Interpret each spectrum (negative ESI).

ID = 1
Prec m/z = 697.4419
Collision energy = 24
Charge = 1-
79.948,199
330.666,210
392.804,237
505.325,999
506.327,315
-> Ranked ion formulas (unconfirmed): C35H61N4O10-, score 0.09. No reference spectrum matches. It comes off at 909 s.

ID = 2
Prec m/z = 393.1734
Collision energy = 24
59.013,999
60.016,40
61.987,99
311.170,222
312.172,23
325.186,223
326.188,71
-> Ion formula probably C19H30NaO5S-. Another ion of the same compound would help confirm this. It comes off at 877 s.

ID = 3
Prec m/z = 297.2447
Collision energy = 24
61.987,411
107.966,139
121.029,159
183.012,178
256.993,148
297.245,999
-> Ion formula probably C18H33O3-. The spectrum may be mixed. It comes off at 896 s.

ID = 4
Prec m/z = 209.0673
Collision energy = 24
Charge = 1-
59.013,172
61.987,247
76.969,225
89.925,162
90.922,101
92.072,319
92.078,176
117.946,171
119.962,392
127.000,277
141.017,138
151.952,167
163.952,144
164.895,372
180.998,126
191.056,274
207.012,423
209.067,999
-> Losses from the precursor: H2O to 191.056. Formula: undetermined. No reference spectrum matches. It comes off at 865 s.

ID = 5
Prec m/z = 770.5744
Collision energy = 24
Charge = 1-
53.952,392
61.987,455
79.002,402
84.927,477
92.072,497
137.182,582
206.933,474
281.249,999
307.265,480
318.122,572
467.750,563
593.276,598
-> Ion formula probably C43H81NO8P-. Some main peaks are unassigned, so the spectrum may be mixed. It comes off at 907 s.

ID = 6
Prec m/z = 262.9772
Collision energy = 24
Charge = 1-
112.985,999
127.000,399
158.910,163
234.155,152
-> Reads as inorganic or metal-containing ion. This scan alone may not settle the call. Confidence 0.78. It comes off at 915 s.

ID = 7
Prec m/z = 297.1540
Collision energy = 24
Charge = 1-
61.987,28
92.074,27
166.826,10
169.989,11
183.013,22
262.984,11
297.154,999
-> Composition C16H25O3S-; not identified further. It comes off at 860 s.

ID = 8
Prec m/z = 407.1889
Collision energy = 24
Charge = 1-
61.987,140
86.070,87
92.075,165
119.961,88
231.970,98
248.966,102
325.185,786 = C18H29O3S- (C2H3NaO2 lost)
326.189,276
339.201,999 = C19H31O3S- (CHNaO2 lost)
340.204,254
397.413,100
-> Ion formula probably C20H32NaO5S-. Another ion of the same compound would help confirm this. Confidence 0.63. It comes off at 902 s.

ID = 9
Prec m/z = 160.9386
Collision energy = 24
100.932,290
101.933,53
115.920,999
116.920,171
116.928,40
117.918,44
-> Reads as inorganic or metal-containing ion. Confidence 0.80. The spectrum may be mixed. It comes off at 911 s.

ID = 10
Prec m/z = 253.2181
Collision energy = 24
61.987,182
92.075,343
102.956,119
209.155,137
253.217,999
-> Ion formula probably C16H29O2-. It comes off at 888 s.

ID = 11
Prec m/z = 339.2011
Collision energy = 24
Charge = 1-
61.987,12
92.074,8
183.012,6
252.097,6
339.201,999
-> Ion formula probably C19H31O3S-. This scan alone may not settle the call. It comes off at 893 s.

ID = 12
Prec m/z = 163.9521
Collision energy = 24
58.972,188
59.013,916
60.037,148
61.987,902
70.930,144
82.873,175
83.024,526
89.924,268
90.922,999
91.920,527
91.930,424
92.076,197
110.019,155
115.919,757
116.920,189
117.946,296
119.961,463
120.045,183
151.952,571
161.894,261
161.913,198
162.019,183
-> Reads as inorganic or metal-containing ion. Confidence 0.80. It comes off at 896 s.

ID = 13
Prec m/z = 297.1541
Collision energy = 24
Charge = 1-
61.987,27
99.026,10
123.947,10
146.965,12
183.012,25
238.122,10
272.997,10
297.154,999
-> Composition C16H25O3S-; not identified further. This scan alone may not settle the call. It comes off at 904 s.

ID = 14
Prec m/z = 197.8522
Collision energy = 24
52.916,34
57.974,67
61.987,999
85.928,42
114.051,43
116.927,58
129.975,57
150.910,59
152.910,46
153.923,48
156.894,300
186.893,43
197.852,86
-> Reads as inorganic or metal-containing ion. Confidence 0.80. It comes off at 871 s.

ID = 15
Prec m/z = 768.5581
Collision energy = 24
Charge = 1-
61.987,86
182.822,54
205.839,60
255.235,98
283.265,282 = C18H35O2-
303.231,89
305.250,999 = C20H33O2-
306.253,149
307.266,63
480.307,71
768.556,86 = C43H79NO8P- (precursor)
-> Ion C43H79NO8P-, likely [M-H]- of C43H80NO8P; structure open. This scan alone may not settle the call. Confidence 0.93. It comes off at 858 s.

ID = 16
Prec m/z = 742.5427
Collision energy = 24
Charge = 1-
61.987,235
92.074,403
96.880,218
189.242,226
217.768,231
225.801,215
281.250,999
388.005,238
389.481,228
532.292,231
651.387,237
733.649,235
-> Ion formula probably C41H77NO8P-. Some main peaks are unassigned, so the spectrum may be mixed. It comes off at 885 s.

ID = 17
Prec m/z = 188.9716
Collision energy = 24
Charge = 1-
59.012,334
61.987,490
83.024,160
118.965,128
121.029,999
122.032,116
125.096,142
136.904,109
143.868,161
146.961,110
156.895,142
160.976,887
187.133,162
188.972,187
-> Losses from the precursor: CO to 160.976. Formula: undetermined. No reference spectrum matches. The spectrum may be mixed. It comes off at 865 s.

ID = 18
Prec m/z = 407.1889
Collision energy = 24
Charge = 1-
59.006,91
62.966,74
75.886,82
92.072,205
92.077,168
186.913,102
208.804,92
283.092,100
325.184,645 = C18H29O3S- (C2H3NaO2 lost)
326.189,225
339.201,999 = C19H31O3S- (CHNaO2 lost)
340.204,180
-> Ion formula probably C20H32NaO5S-. Another ion of the same compound would help confirm this. Confidence 0.66. It comes off at 869 s.

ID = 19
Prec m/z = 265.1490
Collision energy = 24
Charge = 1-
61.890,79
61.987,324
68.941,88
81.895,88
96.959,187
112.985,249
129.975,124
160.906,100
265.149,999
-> Ion formula probably C12H25O4S-. The call may need more than this one scan. It comes off at 874 s.

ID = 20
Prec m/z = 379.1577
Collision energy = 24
61.987,87
77.885,54
247.156,59 = C12H23O5- (C6H5NaS lost)
265.022,57
279.215,55
297.154,216 = C16H25O3S- (C2H3NaO2 lost)
311.170,999 = C17H27O3S- (CHNaO2 lost)
312.173,192
-> Ion formula probably C18H28NaO5S-. Another ion of the same compound would help confirm this. Confidence 0.74. It comes off at 907 s.

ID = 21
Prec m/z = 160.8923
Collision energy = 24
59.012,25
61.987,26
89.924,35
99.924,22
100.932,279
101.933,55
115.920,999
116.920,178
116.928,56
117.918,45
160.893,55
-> Reads as inorganic or metal-containing ion. Confidence 0.80. The spectrum may be mixed. It comes off at 881 s.

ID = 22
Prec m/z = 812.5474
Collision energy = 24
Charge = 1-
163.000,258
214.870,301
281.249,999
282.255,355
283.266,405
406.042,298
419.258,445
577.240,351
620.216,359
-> Ion formula probably C44H79NO10P-. It comes off at 906 s.

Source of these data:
Organism: Homo sapiens
MS platform: Thermo Q Exactive Orbitrap
Strain: mobilized peripheral blood CD34+ cells
Material: cultured cells
Run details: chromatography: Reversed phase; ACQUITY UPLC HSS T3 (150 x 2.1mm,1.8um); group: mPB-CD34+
Title: IFN-inducible phospholipid levels govern endosomal antiviral immunity
